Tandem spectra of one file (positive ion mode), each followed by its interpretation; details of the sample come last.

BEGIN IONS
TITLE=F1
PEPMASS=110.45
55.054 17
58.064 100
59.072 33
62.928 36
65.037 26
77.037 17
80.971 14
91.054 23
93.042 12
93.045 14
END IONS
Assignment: No annotation. Retention 1085 s.

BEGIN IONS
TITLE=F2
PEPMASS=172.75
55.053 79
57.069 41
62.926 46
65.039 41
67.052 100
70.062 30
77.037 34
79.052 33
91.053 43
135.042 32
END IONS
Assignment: Not annotated. Retention 1085 s.

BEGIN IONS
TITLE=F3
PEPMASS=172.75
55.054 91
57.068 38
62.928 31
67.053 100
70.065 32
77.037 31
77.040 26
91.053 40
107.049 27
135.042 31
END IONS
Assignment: Unknown. Retention 1078 s.

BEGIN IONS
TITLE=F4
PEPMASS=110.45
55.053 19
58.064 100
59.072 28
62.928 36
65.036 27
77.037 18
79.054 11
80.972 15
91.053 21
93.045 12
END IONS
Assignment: Unknown. Retention 1084 s.

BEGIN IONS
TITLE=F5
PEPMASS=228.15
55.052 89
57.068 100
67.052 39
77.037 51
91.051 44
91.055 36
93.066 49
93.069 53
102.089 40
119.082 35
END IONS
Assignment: Unassigned. Retention 1082 s.

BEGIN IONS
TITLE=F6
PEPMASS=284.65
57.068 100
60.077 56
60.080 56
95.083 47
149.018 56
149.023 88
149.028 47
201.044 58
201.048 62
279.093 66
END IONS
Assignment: Unknown. Retention 1085 s.

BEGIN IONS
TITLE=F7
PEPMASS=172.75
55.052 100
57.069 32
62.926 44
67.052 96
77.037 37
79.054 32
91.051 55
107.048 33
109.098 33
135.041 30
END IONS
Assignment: No annotation. Retention 1083 s.

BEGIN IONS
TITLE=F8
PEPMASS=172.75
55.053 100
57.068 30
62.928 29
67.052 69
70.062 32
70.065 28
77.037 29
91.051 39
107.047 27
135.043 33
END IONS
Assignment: No annotation. Retention 1083 s.

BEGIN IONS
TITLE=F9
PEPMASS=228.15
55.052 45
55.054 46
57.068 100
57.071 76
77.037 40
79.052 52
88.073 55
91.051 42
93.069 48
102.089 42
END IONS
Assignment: Unassigned. Retention 1083 s.

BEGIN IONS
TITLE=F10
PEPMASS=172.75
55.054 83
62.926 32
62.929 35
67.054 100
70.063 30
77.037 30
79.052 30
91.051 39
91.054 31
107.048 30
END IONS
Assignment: No annotation. Retention 1078 s.

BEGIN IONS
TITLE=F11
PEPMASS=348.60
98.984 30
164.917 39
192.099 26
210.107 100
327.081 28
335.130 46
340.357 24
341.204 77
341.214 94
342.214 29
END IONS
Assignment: Unassigned. Retention 1079 s.

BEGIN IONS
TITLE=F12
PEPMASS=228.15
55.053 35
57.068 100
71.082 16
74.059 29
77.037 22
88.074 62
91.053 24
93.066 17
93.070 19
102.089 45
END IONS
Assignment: No confident match or formula. Retention 1085 s.

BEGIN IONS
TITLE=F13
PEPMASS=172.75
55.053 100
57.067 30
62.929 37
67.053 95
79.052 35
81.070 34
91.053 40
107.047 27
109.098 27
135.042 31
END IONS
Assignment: Unknown. Retention 1081 s.

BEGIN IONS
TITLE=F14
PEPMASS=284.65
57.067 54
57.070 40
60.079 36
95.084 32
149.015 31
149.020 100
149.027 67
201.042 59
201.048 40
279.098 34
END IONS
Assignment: Low-mass fragments fit 57.070 C4H9+. Retention 1084 s.

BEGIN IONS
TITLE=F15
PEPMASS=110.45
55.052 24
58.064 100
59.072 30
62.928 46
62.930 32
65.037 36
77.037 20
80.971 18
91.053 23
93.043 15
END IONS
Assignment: Unknown. Retention 1082 s.

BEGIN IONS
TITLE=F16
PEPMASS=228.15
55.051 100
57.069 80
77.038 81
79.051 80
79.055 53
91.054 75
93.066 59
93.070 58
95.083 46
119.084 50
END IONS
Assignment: Low-mass fragments fit 93.070 C7H9+, 91.054 C7H7+, 77.038 C6H5+, 57.069 C4H9+. Commonly read as 91.054 (benzyl or tropylium), though other structures fit. Retention 1080 s.

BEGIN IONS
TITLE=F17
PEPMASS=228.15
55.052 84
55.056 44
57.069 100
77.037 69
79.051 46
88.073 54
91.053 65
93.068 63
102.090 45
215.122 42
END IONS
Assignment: Low-mass fragments fit 57.069 C4H9+. Retention 1083 s.

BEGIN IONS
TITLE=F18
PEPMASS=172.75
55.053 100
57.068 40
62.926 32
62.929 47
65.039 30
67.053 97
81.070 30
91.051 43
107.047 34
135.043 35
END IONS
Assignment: No annotation. Retention 1084 s.

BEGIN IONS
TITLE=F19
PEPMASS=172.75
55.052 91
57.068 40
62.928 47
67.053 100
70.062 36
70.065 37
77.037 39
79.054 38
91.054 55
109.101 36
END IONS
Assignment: Unassigned. Retention 1082 s.

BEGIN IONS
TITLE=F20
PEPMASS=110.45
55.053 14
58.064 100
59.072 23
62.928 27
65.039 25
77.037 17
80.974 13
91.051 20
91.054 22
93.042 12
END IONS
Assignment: Not annotated. Retention 1079 s.

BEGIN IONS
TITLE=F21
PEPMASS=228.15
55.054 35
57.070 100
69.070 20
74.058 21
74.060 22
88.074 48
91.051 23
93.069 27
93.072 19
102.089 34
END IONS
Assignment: Low-mass fragments fit 69.070 C5H9+, 57.070 C4H9+. Retention 1084 s.

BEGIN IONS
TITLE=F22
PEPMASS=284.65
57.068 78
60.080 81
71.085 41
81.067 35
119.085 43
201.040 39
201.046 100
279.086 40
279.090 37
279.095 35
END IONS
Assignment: No confident match or formula. Retention 1079 s.

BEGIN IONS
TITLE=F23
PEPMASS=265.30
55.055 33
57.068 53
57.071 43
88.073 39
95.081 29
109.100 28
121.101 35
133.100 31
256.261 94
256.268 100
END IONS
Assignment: Low-mass fragments fit 55.055 C4H7+. Retention 1079 s.

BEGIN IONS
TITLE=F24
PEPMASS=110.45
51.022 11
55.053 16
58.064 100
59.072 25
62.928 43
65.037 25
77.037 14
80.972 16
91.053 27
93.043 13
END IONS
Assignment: Unassigned. Retention 1081 s.

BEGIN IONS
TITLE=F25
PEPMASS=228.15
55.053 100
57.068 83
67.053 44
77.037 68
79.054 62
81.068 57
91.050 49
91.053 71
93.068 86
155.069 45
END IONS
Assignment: No annotation. Retention 1081 s.

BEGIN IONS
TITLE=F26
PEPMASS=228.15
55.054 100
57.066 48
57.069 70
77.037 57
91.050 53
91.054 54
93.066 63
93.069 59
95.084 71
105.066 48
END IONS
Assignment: Low-mass fragments fit 91.054 C7H7+, 57.069 C4H9+. Commonly read as 91.054 (benzyl or tropylium), though other structures fit. Retention 1079 s.

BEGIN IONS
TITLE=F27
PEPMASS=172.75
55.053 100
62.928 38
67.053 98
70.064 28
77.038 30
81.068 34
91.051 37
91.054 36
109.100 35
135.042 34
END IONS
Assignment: No annotation. Retention 1080 s.

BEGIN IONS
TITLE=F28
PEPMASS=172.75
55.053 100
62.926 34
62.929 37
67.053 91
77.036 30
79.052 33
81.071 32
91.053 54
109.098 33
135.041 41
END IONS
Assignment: Unassigned. Retention 1079 s.

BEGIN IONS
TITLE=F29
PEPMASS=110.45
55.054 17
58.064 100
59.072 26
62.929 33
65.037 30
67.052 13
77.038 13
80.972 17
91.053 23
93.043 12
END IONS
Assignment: No annotation. Retention 1082 s.

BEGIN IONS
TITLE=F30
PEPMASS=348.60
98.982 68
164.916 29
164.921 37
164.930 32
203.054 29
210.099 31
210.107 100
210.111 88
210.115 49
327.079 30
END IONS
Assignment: Unassigned. Retention 1085 s.

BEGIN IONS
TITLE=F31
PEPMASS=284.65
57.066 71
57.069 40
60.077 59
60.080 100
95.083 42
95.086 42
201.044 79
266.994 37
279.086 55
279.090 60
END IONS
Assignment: Low-mass fragments fit 57.069 C4H9+. Retention 1080 s.

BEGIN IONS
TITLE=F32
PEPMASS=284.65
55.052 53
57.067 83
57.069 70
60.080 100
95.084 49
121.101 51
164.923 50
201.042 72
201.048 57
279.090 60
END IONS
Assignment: Unassigned. Retention 1078 s.

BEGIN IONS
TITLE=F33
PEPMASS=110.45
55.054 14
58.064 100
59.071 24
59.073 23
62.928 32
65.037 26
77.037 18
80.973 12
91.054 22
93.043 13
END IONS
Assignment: Unknown. Retention 1078 s.

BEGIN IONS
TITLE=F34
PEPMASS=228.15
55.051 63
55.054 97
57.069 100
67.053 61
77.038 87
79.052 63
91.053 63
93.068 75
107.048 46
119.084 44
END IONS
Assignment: Low-mass fragments fit 77.038 C6H5+. Retention 1078 s.

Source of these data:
Organism listed for the study: Water
Sample: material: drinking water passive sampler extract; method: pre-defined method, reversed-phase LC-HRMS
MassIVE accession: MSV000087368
